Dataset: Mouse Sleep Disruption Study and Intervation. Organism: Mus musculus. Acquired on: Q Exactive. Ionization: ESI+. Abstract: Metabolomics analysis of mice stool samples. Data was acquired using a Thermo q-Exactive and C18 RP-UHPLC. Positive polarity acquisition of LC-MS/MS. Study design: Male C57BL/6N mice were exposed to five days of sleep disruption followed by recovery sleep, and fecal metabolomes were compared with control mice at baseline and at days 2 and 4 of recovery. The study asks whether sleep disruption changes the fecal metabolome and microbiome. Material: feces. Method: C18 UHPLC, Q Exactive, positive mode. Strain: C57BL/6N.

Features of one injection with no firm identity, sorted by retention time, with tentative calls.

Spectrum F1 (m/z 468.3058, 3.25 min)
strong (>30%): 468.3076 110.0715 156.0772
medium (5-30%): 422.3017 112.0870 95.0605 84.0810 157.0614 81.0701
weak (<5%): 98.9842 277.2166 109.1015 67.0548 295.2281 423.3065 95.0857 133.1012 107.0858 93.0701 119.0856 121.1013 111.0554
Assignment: Ion formula probably C24H42N3O6+.
Ranked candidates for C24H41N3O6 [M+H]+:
  CCCCCCCCC1OOC(CCCCCCCC(=O)NC(Cc2cnc[nH]2)C(=O)O)O1 (in silico): 11%
  other: 89%
Assigned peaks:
  67.0548: C5H7+
  81.0701: C6H9+
  84.0810: C5H10N+
  93.0701: C7H9+
  95.0605: C5H7N2+
  95.0857: C7H11+
  107.0858: C8H11+
  109.1015: C8H13+
  110.0715: C5H8N3+
  111.0554: C5H7N2O+
  112.0870: C5H10N3+
  119.0856: C9H11+
  156.0772: C6H10N3O2+
  157.0614: C6H9N2O3+
  277.2166: C18H29O2+ (C6H13N3O4 lost)
  295.2281: C18H31O3+ (C6H11N3O3 lost)
  422.3017: C23H40N3O4+ (CH2O2 lost)
  468.3076: precursor

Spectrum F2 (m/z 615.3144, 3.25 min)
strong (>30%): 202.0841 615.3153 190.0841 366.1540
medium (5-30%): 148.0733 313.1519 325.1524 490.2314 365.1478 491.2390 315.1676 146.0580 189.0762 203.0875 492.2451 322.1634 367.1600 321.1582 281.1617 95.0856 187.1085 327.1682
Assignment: Likely formula C33H44N4O6 ([M+Na]+, ion C33H44N4NaO6+).
Ranked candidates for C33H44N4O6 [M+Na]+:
  Urobilinogen, CCC1=C(C)C(Cc2[nH]c(Cc3[nH]c(CC4NC(=O)C(C)=C4CC)c(C)c3CCC(=O)O)c(CCC(=O)O)c2C)NC1=O: 43%
  CCC1=C(C)C(Cc2[nH]c(Cc3[nH]c(CC4NC(=O)C(CC)=C4C)c(C)c3CCC(=O)O)c(CCC(=O)O)c2C)NC1=O: 6%
  CCC=C(C)C(Cc1[nH]c(C=C2N=C(CC3NC(=O)C(C)=C3CC)C(C)=C2CCC(=O)O)c(CCC(=O)O)c1C)NC=O: 4%
  other: 47%
Assigned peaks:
  95.0856: C7H11+
  146.0580: C7H9NNaO+
  148.0733: C7H11NNaO+
  190.0841: C9H13NNaO2+
  202.0841: C10H13NNaO2+
  491.2390: C28H36NaO6+ (C5H8N4 lost)
  492.2451: C26H35N3NaO5+ (C7H9NO lost)
  615.3153: precursor

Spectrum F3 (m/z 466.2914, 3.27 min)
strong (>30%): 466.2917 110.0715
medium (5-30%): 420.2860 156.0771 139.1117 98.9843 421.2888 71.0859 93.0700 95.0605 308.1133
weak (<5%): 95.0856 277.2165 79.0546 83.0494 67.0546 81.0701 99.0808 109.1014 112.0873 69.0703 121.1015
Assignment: Ion formula probably C24H40N3O6+.
Assigned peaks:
  67.0546: C5H7+
  69.0703: C5H9+
  71.0859: C5H11+
  79.0546: C6H7+
  81.0701: C6H9+
  83.0494: C5H7O+
  93.0700: C7H9+
  95.0605: C5H7N2+
  95.0856: C7H11+
  99.0808: C6H11O+
  109.1014: C8H13+
  110.0715: C5H8N3+
  112.0873: C5H10N3+
  139.1117: C9H15O+
  156.0771: C6H10N3O2+
  277.2165: C18H29O2+ (C6H11N3O4 lost)
  308.1133: C15H18NO6+ (C9H22N2 lost)
  420.2860: C23H38N3O4+ (CH2O2 lost)
  466.2917: precursor

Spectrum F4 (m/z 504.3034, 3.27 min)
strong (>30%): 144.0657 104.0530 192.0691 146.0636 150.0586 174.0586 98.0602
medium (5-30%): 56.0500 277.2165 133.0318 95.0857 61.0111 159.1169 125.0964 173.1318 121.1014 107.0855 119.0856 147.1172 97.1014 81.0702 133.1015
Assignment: Likely formula C25H45NO7S ([M+H]+, ion C25H46NO7S+).
Assigned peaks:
  56.0500: C3H6N+
  61.0111: C2H5S+
  81.0702: C6H9+
  95.0857: C7H11+
  97.1014: C7H13+
  98.0602: C5H8NO+
  104.0530: C4H10NS+
  107.0855: C8H11+
  119.0856: C9H11+
  125.0964: C8H13O+
  133.0318: C5H9O2S+
  144.0657: C6H10NO3+
  146.0636: C6H12NOS+
  147.1172: C11H15+
  150.0586: C5H12NO2S+
  159.1169: C12H15+
  173.1318: C13H17+
  174.0586: C7H12NO2S+
  192.0691: C7H14NO3S+
  277.2165: C18H29O2+

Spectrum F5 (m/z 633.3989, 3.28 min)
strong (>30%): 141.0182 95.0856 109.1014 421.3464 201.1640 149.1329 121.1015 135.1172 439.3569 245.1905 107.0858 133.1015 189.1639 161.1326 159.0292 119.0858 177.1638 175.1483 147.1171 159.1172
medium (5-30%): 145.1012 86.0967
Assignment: By mass alone: 161.1326 C12H17+, 159.1172 C12H15+, 149.1329 C11H17+, 147.1171 C11H15+, 145.1012 C11H13+, 135.1172 C10H15+, 119.0858 C9H11+, 109.1014 C8H13+, 107.0858 C8H11+, 95.0856 C7H11+, 86.0967 C5H12N+. Often a marker: 86.0967 (leucine or isoleucine immonium); isomers are possible.

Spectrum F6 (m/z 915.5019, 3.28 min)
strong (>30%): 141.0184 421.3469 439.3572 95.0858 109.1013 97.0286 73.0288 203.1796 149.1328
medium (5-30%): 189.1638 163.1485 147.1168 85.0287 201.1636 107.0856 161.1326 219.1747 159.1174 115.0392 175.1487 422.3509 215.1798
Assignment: By mass alone: 163.1485 C12H19+, 161.1326 C12H17+, 159.1174 C12H15+, 149.1328 C11H17+, 147.1168 C11H15+, 115.0392 C5H7O3+, 109.1013 C8H13+, 107.0856 C8H11+, 95.0858 C7H11+, 85.0287 C4H5O2+, 73.0288 C3H5O2+.

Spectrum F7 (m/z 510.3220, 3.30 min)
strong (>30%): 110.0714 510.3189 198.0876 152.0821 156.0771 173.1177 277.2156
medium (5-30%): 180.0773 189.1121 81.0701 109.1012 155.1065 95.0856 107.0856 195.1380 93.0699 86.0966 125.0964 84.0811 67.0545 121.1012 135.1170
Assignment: By mass alone: 135.1170 C10H15+, 109.1012 C8H13+, 107.0856 C8H11+, 95.0856 C7H11+, 93.0699 C7H9+, 86.0966 C5H12N+, 84.0811 C5H10N+, 81.0701 C6H9+, 67.0545 C5H7+. Often a marker: 86.0966 (leucine or isoleucine immonium), 84.0811 (lysine or pipecolate immonium); isomers are possible.

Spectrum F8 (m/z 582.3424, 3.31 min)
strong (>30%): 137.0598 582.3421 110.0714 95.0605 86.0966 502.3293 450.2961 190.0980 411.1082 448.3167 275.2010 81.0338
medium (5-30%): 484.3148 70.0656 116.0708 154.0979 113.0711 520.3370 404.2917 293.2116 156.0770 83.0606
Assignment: By mass alone: 116.0708 C5H10NO2+, 113.0711 C5H9N2O+, 95.0605 C5H7N2+, 86.0966 C5H12N+, 83.0606 C4H7N2+, 81.0338 C5H5O+, 70.0656 C4H8N+. Often a marker: 86.0966 (leucine or isoleucine immonium), 70.0656 (proline immonium); isomers are possible.

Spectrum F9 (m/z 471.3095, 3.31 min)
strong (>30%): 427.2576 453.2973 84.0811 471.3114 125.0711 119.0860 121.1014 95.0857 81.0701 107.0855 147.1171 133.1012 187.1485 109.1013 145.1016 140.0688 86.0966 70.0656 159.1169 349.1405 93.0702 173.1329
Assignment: Formula candidates: C24H43N2O7+ (score 0.12, explains 91%). Neutral losses: H2O to 453.2973. By mass alone: 173.1329 C13H17+, 159.1169 C12H15+, 147.1171 C11H15+, 145.1016 C11H13+, 119.0860 C9H11+, 109.1013 C8H13+, 107.0855 C8H11+, 95.0857 C7H11+, 93.0702 C7H9+, 86.0966 C5H12N+, 84.0811 C5H10N+, 81.0701 C6H9+, 70.0656 C4H8N+. Often a marker: 86.0966 (leucine or isoleucine immonium), 84.0811 (lysine or pipecolate immonium), 70.0656 (proline immonium); isomers are possible.

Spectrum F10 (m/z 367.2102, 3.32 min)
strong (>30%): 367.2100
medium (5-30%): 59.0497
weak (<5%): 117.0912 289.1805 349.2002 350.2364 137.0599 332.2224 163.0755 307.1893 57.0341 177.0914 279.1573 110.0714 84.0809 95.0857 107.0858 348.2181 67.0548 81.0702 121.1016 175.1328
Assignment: Likely formula C18H32O6 ([M+Na]+, ion C18H32NaO6+).
Assigned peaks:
  57.0341: C3H5O+
  59.0497: C3H7O+
  67.0548: C5H7+
  81.0702: C6H9+
  95.0857: C7H11+
  107.0858: C8H11+
  117.0912: C6H13O2+
  137.0599: C8H9O2+
  163.0755: C10H11O2+
  175.1328: C9H19O3+ (C9H13NaO3 lost)
  177.0914: C11H13O2+ (C7H19NaO4 lost)
  279.1573: C14H24NaO4+ (C4H8O2 lost)
  289.1805: C18H25O3+ (H7NaO3 lost)
  307.1893: C16H28NaO4+ (C2H4O2 lost)
  349.2002: C18H30NaO5+ (H2O lost)
  367.2100: precursor

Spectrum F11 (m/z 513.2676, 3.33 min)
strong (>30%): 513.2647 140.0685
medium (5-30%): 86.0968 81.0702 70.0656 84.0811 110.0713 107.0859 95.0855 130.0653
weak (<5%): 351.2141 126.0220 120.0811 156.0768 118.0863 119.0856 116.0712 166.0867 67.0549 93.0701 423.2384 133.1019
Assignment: Neutral losses: C6H10O5 to 351.2141. By mass alone: 156.0768 C6H10N3O2+, 130.0653 C9H8N+, 120.0811 C8H10N+, 119.0856 C9H11+, 118.0863 C5H12NO2+, 116.0712 C5H10NO2+, 110.0713 C5H8N3+, 107.0859 C8H11+, 95.0855 C7H11+, 93.0701 C7H9+, 86.0968 C5H12N+, 84.0811 C5H10N+, 81.0702 C6H9+, 70.0656 C4H8N+, 67.0549 C5H7+. Often a marker: 110.0713 (histidine immonium), 86.0968 (leucine or isoleucine immonium), 84.0811 (lysine or pipecolate immonium); isomers are possible.

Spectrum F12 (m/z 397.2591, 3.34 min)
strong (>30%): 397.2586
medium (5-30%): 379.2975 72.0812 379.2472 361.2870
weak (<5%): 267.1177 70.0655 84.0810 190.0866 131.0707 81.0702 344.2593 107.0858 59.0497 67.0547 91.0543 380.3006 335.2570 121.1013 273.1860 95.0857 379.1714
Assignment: Neutral losses: H2O to 379.2472. By mass alone: 131.0707 C6H11O3+, 107.0858 C8H11+, 95.0857 C7H11+, 91.0543 C7H7+, 84.0810 C5H10N+, 81.0702 C6H9+, 72.0812 C4H10N+, 70.0655 C4H8N+, 67.0547 C5H7+, 59.0497 C3H7O+. Often a marker: 91.0543 (benzyl or tropylium), 84.0810 (lysine or pipecolate immonium), 70.0655 (proline immonium); isomers are possible.

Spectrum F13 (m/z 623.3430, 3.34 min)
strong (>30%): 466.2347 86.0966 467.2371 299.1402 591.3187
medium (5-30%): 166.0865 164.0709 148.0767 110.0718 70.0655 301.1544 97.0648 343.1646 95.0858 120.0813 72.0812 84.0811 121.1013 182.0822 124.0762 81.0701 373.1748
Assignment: Likely formula C34H46N4O7 ([M+H]+, ion C34H47N4O7+). A better scan would help confirm this.
Assigned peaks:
  70.0655: C4H8N+
  72.0812: C4H10N+
  81.0701: C6H9+
  84.0811: C5H10N+
  86.0966: C5H12N+
  95.0858: C7H11+
  97.0648: C6H9O+
  110.0718: C5H8N3+
  120.0813: C8H10N+
  124.0762: C7H10NO+
  148.0767: C9H10NO+
  164.0709: C9H10NO2+
  166.0865: C9H12NO2+
  182.0822: C9H12NO3+
  299.1402: C17H19N2O3+
  301.1544: C17H21N2O3+
  343.1646: C19H23N2O4+
  373.1748: C20H25N2O5+
  466.2347: C26H32N3O5+ (C8H15NO2 lost)
  591.3187: C33H43N4O6+ (CH4O lost)

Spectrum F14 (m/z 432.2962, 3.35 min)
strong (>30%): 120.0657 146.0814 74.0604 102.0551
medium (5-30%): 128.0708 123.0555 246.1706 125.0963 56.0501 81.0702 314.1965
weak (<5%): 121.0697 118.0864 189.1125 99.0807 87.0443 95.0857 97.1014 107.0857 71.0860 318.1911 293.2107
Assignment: Ion formula probably C22H42NO7+. A better scan would help confirm this.
Assigned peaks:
  56.0501: C3H6N+
  71.0860: C5H11+
  74.0604: C3H8NO+
  81.0702: C6H9+
  87.0443: C4H7O2+
  95.0857: C7H11+
  97.1014: C7H13+
  99.0807: C6H11O+
  102.0551: C4H8NO2+
  107.0857: C8H11+
  118.0864: C5H12NO2+
  120.0657: C4H10NO3+
  125.0963: C8H13O+
  128.0708: C6H10NO2+
  146.0814: C6H12NO3+
  189.1125: C9H17O4+
  246.1706: C12H24NO4+ (C10H18O3 lost)
  314.1965: C16H28NO5+ (C6H14O2 lost)
  318.1911: C15H28NO6+ (C7H14O lost)

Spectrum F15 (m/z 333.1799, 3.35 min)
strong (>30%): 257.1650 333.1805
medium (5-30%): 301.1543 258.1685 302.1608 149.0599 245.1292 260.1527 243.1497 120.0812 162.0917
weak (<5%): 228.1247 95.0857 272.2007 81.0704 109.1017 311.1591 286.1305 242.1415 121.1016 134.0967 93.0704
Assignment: Likely formula C18H24N2O4 ([M+H]+, ion C18H25N2O4+). A better scan would help confirm this.
Assigned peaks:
  120.0812: C8H10N+
  149.0599: C9H9O2+ (C9H16N2O2 lost)
  162.0917: C10H12NO+ (C8H13NO3 lost)
  243.1497: C15H19N2O+ (C3H6O3 lost)
  245.1292: C14H17N2O2+ (C4H8O2 lost)
  257.1650: C16H21N2O+ (C2H4O3 lost)
  301.1543: C17H21N2O3+ (CH4O lost)
  333.1805: precursor

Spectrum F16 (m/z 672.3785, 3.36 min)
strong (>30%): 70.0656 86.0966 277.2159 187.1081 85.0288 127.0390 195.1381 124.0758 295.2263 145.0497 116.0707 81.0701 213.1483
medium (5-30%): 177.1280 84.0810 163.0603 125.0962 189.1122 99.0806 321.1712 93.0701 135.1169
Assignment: By mass alone: 135.1169 C10H15+, 116.0707 C5H10NO2+, 93.0701 C7H9+, 86.0966 C5H12N+, 85.0288 C4H5O2+, 84.0810 C5H10N+, 81.0701 C6H9+, 70.0656 C4H8N+. Often a marker: 86.0966 (leucine or isoleucine immonium), 84.0810 (lysine or pipecolate immonium), 70.0656 (proline immonium); isomers are possible.

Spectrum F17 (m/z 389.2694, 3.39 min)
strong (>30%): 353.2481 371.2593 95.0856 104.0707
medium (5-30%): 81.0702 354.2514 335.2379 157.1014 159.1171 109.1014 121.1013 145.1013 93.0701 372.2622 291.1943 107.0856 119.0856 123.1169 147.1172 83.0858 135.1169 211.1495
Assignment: Ion formula probably C24H37O4+. Likely class: Steroids and steroid derivatives.
Assigned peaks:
  81.0702: C6H9+
  83.0858: C6H11+
  93.0701: C7H9+
  95.0856: C7H11+
  107.0856: C8H11+
  109.1014: C8H13+
  119.0856: C9H11+
  123.1169: C9H15+
  135.1169: C10H15+
  145.1013: C11H13+
  147.1172: C11H15+
  157.1014: C12H13+
  159.1171: C12H15+
  211.1495: C16H19+ (C8H18O4 lost)
  291.1943: C18H27O3+ (C6H10O lost)
  335.2379: C24H31O+ (3 H2O lost)
  353.2481: C24H33O2+ (2 H2O lost)
  371.2593: C24H35O3+ (H2O lost)

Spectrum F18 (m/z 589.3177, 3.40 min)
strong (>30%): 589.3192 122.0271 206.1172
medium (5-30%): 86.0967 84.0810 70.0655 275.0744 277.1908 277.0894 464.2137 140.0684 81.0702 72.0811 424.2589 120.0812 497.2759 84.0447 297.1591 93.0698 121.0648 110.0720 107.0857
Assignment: By mass alone: 120.0812 C8H10N+, 107.0857 C8H11+, 93.0698 C7H9+, 86.0967 C5H12N+, 84.0810 C5H10N+, 84.0447 C4H6NO+, 81.0702 C6H9+, 72.0811 C4H10N+, 70.0655 C4H8N+. Often a marker: 86.0967 (leucine or isoleucine immonium), 84.0810 (lysine or pipecolate immonium), 70.0655 (proline immonium); isomers are possible.

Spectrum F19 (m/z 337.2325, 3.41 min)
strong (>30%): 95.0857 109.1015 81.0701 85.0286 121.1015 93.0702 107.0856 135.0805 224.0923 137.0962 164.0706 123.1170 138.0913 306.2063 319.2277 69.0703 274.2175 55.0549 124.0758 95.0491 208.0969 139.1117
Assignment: By mass alone: 123.1170 C9H15+, 109.1015 C8H13+, 107.0856 C8H11+, 95.0857 C7H11+, 93.0702 C7H9+, 85.0286 C4H5O2+, 81.0701 C6H9+, 69.0703 C5H9+, 55.0549 C4H7+.

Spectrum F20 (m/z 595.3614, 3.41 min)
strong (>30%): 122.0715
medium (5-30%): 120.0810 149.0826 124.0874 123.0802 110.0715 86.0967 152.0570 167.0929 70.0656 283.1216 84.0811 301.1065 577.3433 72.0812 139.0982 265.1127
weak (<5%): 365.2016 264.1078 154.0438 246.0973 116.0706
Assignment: By mass alone: 120.0810 C8H10N+, 86.0967 C5H12N+, 84.0811 C5H10N+, 72.0812 C4H10N+, 70.0656 C4H8N+. Often a marker: 120.0810 (phenylalanine immonium); isomers are possible.

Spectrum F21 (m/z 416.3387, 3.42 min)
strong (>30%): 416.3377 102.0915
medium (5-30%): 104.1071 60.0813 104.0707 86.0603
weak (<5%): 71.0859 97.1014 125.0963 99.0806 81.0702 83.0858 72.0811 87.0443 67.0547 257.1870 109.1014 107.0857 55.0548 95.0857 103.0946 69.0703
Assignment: Ion formula probably C23H46NO5+. A better scan would help confirm this.
Assigned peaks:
  55.0548: C4H7+
  60.0813: C3H10N+
  67.0547: C5H7+
  69.0703: C5H9+
  71.0859: C5H11+
  72.0811: C4H10N+
  81.0702: C6H9+
  83.0858: C6H11+
  86.0603: C4H8NO+
  87.0443: C4H7O2+
  95.0857: C7H11+
  97.1014: C7H13+
  99.0806: C6H11O+
  102.0915: C5H12NO+
  104.0707: C4H10NO2+
  104.1071: C5H14NO+
  107.0857: C8H11+
  109.1014: C8H13+
  125.0963: C8H13O+
  416.3377: precursor

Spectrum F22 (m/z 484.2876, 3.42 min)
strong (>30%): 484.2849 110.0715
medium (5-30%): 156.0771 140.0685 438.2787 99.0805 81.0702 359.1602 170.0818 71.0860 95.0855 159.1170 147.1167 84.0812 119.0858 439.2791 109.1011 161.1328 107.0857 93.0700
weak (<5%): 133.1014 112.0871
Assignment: By mass alone: 170.0818 C8H12NO3+, 161.1328 C12H17+, 159.1170 C12H15+, 147.1167 C11H15+, 119.0858 C9H11+, 109.1011 C8H13+, 107.0857 C8H11+, 95.0855 C7H11+, 93.0700 C7H9+, 84.0812 C5H10N+, 81.0702 C6H9+, 71.0860 C5H11+. Often a marker: 84.0812 (lysine or pipecolate immonium); isomers are possible.
